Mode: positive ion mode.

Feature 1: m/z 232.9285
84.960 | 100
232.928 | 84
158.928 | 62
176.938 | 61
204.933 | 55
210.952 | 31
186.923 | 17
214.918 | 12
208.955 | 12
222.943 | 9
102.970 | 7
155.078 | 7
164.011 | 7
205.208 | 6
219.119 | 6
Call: Likely inorganic or metal-containing ion. It comes off at 3.6 min.

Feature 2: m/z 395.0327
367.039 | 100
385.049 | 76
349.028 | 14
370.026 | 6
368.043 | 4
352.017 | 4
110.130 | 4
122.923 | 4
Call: Neutral losses: CO to 367.039, CH2O2 to 349.028. Formula: undetermined. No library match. It comes off at 3.6 min.

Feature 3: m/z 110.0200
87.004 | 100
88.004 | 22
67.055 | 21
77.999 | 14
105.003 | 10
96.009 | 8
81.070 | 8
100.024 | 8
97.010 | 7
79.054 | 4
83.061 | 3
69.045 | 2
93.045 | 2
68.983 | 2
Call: Reads as magnesium adduct ion (MgC2H4N3O+). It comes off at 3.7 min.

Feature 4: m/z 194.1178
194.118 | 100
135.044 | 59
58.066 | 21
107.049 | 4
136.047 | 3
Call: Tentatively (4-carboxyphenyl)methyl-trimethylazanium, C[N+](C)(C)Cc1ccc(C(=O)O)cc1 (C11H16NO2, [M]+). It comes off at 3.7 min.
Ranked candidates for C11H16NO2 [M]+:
- (4-carboxyphenyl)methyl-trimethylazanium, C[N+](C)(C)Cc1ccc(C(=O)O)cc1 0.58
- (3-carboxyphenyl)methyl-trimethylazanium, C[N+](C)(C)Cc1cccc(C(=O)O)c1 0.06
- other 0.36
Peaks:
- 58.066 C3H8N+ (C8H8O2 lost)
- 107.049 C7H7O+ (C4H9NO lost)
- 135.044 C8H7O2+ (C3H9N lost)
- 194.118 precursor

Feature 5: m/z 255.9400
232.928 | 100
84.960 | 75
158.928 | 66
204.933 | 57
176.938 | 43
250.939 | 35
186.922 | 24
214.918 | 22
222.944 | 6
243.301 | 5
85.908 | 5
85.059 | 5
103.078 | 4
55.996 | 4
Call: Likely inorganic or metal-containing ion. It comes off at 3.7 min.

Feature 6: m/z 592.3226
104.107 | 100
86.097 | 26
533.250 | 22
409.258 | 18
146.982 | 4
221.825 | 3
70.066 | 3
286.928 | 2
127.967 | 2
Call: Ion formula probably C26H52NNaO10P+. Likely class: Glycerophospholipids. It comes off at 3.7 min.
Peaks:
- 86.097 C5H12N+
- 104.107 C5H14NO+
- 146.982 C2H5NaO4P+
- 533.250 C23H43NaO10P+ (C3H9N lost)

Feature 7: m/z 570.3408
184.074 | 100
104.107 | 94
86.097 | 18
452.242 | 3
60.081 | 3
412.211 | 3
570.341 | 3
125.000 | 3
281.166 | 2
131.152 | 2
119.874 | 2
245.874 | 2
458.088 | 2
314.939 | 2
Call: Tentatively the lipid LPC 18:1;O3 (C26H52NO10P, [M+H]+). It comes off at 3.7 min.
Peaks:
- 86.097 C5H12N+
- 104.107 C5H14NO+
- 184.074 C5H15NO4P+
- 570.341 precursor

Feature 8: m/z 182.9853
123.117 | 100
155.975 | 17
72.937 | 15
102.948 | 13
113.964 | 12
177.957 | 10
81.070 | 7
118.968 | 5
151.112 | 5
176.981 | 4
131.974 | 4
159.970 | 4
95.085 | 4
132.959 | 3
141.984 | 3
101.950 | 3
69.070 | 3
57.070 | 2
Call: Likely inorganic or metal-containing ion. It comes off at 3.8 min.

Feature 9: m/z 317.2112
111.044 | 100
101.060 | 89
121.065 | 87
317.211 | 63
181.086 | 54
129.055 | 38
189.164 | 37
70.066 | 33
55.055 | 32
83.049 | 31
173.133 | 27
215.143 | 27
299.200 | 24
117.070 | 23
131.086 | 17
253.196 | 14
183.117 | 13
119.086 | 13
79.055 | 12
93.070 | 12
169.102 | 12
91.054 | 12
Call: Neutral losses: H2O to 299.200, CH2O2 + H2O to 253.196. Low-mass fragments fit 173.133 C13H17+, 169.102 C13H13+, 131.086 C10H11+, 129.055 C6H9O3+, 121.065 C8H9O+, 119.086 C9H11+, 117.070 C9H9+, 111.044 C6H7O2+, 101.060 C5H9O2+, 93.070 C7H9+, 91.054 C7H7+, 83.049 C5H7O+, 79.055 C6H7+, 70.066 C4H8N+, 55.055 C4H7+. Often a marker: 70.066 (proline immonium); isomers are possible. Formula: undetermined. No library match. It comes off at 3.9 min.

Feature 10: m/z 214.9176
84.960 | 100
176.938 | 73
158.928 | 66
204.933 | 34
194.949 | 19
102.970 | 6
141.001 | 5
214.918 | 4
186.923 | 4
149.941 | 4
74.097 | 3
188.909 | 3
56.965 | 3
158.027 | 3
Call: Likely inorganic or metal-containing ion. It comes off at 3.9 min.

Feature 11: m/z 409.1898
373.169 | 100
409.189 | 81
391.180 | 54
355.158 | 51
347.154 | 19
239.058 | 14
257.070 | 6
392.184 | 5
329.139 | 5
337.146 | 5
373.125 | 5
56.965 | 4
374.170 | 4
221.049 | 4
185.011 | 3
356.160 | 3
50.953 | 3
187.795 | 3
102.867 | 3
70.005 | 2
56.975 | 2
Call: Neutral losses: H2O to 391.180, 2 H2O to 373.169, 3 H2O to 355.158. Candidate ion formulas, none certain: C19H29N4O4S+ (67% of fragment height). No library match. It comes off at 3.9 min.

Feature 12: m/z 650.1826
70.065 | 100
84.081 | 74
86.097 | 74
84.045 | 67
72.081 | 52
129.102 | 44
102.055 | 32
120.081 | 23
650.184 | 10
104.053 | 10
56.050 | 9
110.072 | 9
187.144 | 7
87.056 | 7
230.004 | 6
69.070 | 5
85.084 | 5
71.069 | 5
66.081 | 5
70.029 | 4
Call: Low-mass fragments fit 129.102 C6H13N2O+, 120.081 C8H10N+, 110.072 C5H8N3+, 102.055 C4H8NO2+, 87.056 C3H7N2O+, 86.097 C5H12N+, 84.081 C5H10N+, 84.045 C4H6NO+, 72.081 C4H10N+, 70.065 C4H8N+, 69.070 C5H9+, 56.050 C3H6N+. Often a marker: 120.081 (phenylalanine immonium), 86.097 (leucine or isoleucine immonium), 84.081 (lysine or pipecolate immonium); isomers are possible. Candidate ion formulas, none certain: C28H32N3O15+ (89% of fragment height). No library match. It comes off at 3.9 min.

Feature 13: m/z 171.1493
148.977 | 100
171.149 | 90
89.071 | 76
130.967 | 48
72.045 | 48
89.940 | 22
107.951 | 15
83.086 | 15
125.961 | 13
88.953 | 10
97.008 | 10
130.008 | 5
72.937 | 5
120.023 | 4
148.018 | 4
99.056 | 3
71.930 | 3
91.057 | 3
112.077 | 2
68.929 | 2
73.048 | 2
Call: Ion formula probably C9H19N2O+. It comes off at 3.9 min.

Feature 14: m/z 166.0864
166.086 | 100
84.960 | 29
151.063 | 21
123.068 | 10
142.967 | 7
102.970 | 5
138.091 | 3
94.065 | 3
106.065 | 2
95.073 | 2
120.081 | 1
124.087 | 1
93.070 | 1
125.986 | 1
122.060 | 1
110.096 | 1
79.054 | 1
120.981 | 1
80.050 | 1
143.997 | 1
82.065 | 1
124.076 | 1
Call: Ion C9H12NO2+, likely [M+H]+ of C9H11NO2; structure open. It comes off at 4.0 min.

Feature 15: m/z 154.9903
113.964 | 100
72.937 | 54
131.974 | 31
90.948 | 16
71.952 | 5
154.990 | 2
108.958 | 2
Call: Likely inorganic or metal-containing ion. It comes off at 4.0 min.

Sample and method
Organism: Mus musculus
Instrument: Q Exactive
Preparation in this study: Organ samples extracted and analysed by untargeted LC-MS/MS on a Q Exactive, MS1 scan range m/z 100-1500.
Sex: female
Material: lung
Title: ABX 3D Mouse Plates 22-28
Tags: 3DMouse
